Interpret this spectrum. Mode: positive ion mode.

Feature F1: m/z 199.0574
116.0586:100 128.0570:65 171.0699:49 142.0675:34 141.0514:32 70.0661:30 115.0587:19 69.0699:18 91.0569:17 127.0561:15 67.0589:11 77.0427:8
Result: Low-mass fragments fit 69.0699 C5H9+. It comes off at 810 s.

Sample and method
Source given for the study: vinegar
Acquired on: Agilent 5977B,  TripleTOF5600
Sample metadata: material: commercial vinegar
Dataset: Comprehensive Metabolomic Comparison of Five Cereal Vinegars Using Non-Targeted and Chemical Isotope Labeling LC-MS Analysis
Keywords: GC-MS, LC-MS
